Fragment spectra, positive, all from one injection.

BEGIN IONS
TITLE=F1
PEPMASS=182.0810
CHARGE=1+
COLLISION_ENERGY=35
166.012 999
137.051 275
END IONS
Ion formula C9H12NO3+; adduct and structure open. A better scan would help confirm this. Much of the strong signal is not assigned to this ion. Elutes at 12.4 min.

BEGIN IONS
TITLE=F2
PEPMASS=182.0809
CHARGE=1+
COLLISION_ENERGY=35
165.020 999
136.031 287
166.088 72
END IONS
Ion formula C9H12NO3+; adduct and structure open. A better scan would help confirm this. Much of the strong signal is not assigned to this ion. Elutes at 12.4 min.

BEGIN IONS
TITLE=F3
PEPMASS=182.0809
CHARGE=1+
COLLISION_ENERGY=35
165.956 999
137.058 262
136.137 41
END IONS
Ion formula C9H12NO3+; adduct and structure open. A better scan would help confirm this. Much of the strong signal is not assigned to this ion. Elutes at 12.5 min.

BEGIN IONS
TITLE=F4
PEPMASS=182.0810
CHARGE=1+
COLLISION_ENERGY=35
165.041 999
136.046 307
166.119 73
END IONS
Tentative composition C9H12NO3+. A better scan would help confirm this. Elutes at 12.5 min.

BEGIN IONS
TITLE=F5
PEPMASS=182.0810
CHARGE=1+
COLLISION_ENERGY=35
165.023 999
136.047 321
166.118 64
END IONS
Tentative composition C9H12NO3+. A better scan would help confirm this. Much of the strong signal is not assigned to this ion. Elutes at 12.5 min.

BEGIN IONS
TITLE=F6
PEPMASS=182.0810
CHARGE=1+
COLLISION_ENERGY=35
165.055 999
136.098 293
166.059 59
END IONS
Tentative composition C9H12NO3+. Elutes at 12.5 min.
Peaks: 165.055 C9H9O3+ loss of NH3

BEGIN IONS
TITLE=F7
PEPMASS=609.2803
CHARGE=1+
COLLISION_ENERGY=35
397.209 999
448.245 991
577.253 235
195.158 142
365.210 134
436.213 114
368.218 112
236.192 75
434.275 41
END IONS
[M+H]+ of C33H40N2O9; a weak lead is Reserpine, COC(=O)C1C2CC3c4[nH]c5cc(OC)ccc5c4CCN3CC2CC(OC(=O)c2cc(OC)c(OC)c(OC)c2)C1OC or something close to it. Elutes at 13.0 min.
Peaks: 436.213 C26H30NO5+ loss of C7H11NO4; 577.253 C32H37N2O8+ loss of CH4O
Ranked candidates for C33H40N2O9 [M+H]+: Reserpine, COC(=O)C1C2CC3c4[nH]c5cc(OC)ccc5c4CCN3CC2CC(OC(=O)c2cc(OC)c(OC)c(OC)c2)C1OC (0.44); Methoserpidine, COC(=O)C1C2CC3c4[nH]c5ccc(OC)cc5c4CCN3CC2CC(OC(=O)c2cc(OC)c(OC)c(OC)c2)C1OC (0.10); not listed (0.46)

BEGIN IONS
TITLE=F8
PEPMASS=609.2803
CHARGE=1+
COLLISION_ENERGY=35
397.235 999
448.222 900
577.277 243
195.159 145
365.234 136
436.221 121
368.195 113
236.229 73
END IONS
[M+H]+ of C33H40N2O9; a weak lead is Reserpine, COC(=O)C1C2CC3c4[nH]c5cc(OC)ccc5c4CCN3CC2CC(OC(=O)c2cc(OC)c(OC)c(OC)c2)C1OC or something close to it. A better scan would help confirm this. Elutes at 13.0 min.
Peaks: 365.234 C21H33O5+
Ranked candidates for C33H40N2O9 [M+H]+: Reserpine, COC(=O)C1C2CC3c4[nH]c5cc(OC)ccc5c4CCN3CC2CC(OC(=O)c2cc(OC)c(OC)c(OC)c2)C1OC (0.28); Methoserpidine, COC(=O)C1C2CC3c4[nH]c5ccc(OC)cc5c4CCN3CC2CC(OC(=O)c2cc(OC)c(OC)c(OC)c2)C1OC (0.14); not listed (0.58)

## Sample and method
Study organism: Cucurbita maxima
MS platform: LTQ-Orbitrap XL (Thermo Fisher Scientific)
Sample: organism: Cucurbita maxima; isolate: KDRI2022_SE67_CM0001; tissue: fruit
Dataset: LC-MS analysis of boiled squash
Accession: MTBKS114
